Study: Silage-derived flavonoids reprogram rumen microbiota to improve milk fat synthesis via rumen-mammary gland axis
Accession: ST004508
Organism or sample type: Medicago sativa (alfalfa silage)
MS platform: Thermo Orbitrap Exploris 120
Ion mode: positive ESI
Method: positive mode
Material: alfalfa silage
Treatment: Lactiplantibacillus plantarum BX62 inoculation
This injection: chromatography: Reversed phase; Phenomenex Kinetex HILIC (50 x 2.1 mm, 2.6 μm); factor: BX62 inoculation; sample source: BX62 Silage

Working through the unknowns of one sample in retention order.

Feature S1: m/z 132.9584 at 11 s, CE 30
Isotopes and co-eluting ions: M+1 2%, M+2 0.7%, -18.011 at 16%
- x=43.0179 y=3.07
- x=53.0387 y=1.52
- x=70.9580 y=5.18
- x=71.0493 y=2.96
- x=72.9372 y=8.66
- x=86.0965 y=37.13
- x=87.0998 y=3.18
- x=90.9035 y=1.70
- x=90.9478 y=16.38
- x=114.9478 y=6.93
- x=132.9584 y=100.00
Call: Reads as inorganic or metal-containing ion. A better scan would help confirm this. Confidence 0.78.

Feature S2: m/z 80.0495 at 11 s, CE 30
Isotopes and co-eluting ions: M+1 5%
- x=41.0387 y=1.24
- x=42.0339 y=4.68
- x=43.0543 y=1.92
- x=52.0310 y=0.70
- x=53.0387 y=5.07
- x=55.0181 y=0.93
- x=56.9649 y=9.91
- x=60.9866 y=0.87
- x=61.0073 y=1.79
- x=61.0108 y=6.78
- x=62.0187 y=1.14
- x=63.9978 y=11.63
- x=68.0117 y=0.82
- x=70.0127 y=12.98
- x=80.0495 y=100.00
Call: Best ion formula, uncertain: C5H6N+. The call may need more than this one scan.

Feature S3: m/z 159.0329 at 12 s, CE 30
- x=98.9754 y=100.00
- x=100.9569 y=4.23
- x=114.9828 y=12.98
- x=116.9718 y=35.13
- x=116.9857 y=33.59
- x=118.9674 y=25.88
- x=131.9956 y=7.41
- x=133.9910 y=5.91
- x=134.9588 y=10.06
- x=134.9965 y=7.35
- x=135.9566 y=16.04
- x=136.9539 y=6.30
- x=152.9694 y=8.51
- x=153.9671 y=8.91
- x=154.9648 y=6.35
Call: Reads as inorganic or metal-containing ion. Confidence 0.80. The spectrum may be mixed.

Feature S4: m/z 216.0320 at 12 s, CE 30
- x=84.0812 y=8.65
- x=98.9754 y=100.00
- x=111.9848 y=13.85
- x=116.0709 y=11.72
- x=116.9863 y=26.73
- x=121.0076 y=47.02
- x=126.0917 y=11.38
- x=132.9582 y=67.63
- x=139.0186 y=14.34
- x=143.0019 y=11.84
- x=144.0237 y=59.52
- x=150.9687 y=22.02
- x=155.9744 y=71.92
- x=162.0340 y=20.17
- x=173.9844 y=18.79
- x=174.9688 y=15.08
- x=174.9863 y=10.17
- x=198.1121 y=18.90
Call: Mass differences fit C3H6 to 173.9844.

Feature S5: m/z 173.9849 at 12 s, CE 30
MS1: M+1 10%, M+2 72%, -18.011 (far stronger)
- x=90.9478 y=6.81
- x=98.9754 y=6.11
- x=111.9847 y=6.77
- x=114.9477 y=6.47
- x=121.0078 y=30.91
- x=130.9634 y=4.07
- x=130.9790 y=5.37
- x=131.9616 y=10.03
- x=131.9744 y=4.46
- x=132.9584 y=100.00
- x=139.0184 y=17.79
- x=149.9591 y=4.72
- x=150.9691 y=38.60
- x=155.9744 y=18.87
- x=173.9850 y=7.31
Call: Reads as inorganic or metal-containing ion. Confidence 0.80.

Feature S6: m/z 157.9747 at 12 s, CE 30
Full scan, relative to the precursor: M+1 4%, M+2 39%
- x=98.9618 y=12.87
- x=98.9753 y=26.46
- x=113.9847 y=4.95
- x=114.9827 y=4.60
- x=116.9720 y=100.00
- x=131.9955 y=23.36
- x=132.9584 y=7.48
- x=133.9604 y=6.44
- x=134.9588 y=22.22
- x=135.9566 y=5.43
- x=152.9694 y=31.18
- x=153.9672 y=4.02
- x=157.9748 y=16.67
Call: Reads as inorganic or metal-containing ion. Confidence 0.80.

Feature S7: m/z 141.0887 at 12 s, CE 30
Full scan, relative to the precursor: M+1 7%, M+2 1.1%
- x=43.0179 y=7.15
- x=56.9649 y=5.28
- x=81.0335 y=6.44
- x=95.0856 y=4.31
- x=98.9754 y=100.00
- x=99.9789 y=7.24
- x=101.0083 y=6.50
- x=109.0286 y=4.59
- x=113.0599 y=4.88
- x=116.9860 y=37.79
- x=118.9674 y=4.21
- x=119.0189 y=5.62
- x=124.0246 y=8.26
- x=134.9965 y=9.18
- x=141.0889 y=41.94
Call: Low-mass fragments fit 81.0335 C5H5O+.

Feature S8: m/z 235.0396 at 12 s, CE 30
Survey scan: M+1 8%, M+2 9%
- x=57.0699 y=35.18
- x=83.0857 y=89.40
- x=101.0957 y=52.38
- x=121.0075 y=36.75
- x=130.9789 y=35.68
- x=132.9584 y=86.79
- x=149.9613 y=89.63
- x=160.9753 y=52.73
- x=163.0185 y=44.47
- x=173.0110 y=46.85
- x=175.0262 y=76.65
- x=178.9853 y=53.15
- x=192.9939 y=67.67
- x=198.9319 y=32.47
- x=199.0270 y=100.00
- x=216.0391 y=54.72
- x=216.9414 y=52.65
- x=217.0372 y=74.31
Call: Mass differences fit C3H6 to 192.9939. Low-mass fragments fit 83.0857 C6H11+, 57.0699 C4H9+.

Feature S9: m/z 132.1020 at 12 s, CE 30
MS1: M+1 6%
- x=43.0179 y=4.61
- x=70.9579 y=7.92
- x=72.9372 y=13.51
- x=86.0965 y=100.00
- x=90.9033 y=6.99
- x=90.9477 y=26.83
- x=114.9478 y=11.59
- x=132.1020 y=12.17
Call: Tentatively Isoleucine, CCC(C)C(N)C(=O)O or a related isomer (C6H13NO2, [M+H]+). Likely class: Carboxylic acids and derivatives. Confidence 0.59.
Annotated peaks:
- 43.0179 C2H3O+
- 86.0965 C5H12N+
- 132.1020 C6H14NO2+ precursor
Candidates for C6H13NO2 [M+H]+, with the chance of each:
- Isoleucine, CCC(C)C(N)C(=O)O: 59%
- Leucine, CC(C)CC(N)C(=O)O: 6%
- none of these: 35%

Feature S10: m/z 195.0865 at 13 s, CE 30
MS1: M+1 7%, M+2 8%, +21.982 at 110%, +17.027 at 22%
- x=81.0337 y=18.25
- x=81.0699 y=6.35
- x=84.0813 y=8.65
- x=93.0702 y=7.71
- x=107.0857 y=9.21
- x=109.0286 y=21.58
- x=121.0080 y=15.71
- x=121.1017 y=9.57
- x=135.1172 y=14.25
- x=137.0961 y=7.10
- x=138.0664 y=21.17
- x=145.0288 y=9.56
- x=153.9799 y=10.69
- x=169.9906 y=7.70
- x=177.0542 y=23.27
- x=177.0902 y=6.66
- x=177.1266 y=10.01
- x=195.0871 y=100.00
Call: Low-mass fragments fit 138.0664 C6H8N3O+, 84.0813 C5H10N+. Commonly read as 84.0813 (lysine or pipecolate immonium), though other structures fit.

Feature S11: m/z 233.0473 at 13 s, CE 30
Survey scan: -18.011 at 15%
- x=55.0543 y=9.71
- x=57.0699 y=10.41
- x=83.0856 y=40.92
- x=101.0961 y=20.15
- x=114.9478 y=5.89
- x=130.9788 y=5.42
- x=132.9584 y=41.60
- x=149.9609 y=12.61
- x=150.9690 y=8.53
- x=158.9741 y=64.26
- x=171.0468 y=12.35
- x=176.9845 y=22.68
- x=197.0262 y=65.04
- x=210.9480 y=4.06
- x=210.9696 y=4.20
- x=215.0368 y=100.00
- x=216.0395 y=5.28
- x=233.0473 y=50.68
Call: Mass differences fit H2O to 215.0368, 2 H2O to 197.0262, C4H8 to 176.9845. Low-mass fragments fit 83.0856 C6H11+, 57.0699 C4H9+, 55.0543 C4H7+.

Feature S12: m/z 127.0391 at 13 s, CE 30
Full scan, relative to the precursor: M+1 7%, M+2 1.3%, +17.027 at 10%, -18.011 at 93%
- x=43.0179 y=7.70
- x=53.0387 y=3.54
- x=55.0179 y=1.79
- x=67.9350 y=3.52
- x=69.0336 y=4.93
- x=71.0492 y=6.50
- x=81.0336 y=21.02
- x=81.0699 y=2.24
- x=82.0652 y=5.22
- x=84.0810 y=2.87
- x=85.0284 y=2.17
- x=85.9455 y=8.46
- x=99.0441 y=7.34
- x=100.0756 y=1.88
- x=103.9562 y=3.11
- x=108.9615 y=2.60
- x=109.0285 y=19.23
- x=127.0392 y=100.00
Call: Mass differences fit H2O to 109.0285, CO to 99.0441, CH2O2 to 81.0336, C2H2O3 to 53.0387. Low-mass fragments fit 109.0285 C6H5O2+, 99.0441 C5H7O2+, 85.0284 C4H5O2+, 81.0336 C5H5O+, 71.0492 C4H7O+, 69.0336 C4H5O+, 55.0179 C3H3O+, 53.0387 C4H5+, 43.0179 C2H3O+.

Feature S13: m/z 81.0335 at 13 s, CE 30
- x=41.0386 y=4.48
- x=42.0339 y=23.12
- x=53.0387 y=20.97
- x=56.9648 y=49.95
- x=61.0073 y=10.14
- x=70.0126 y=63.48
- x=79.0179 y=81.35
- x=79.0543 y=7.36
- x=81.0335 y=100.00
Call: Ion C5H5O+, likely [M+H]+ of C5H4O; structure open. The spectrum may be mixed.

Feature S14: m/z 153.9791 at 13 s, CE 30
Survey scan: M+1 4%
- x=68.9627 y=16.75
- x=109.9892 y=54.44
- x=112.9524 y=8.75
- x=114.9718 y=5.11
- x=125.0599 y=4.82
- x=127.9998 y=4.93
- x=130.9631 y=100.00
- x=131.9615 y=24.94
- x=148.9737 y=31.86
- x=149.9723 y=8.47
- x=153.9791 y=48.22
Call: Reads as inorganic or metal-containing ion. Confidence 0.80.

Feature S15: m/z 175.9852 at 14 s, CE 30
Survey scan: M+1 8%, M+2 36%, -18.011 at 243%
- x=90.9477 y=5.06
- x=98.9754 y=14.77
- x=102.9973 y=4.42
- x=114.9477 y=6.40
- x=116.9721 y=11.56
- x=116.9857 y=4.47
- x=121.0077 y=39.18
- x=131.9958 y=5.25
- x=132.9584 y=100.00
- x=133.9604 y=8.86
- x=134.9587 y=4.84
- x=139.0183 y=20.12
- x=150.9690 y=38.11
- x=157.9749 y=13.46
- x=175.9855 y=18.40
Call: Reads as inorganic or metal-containing ion. Confidence 0.80.
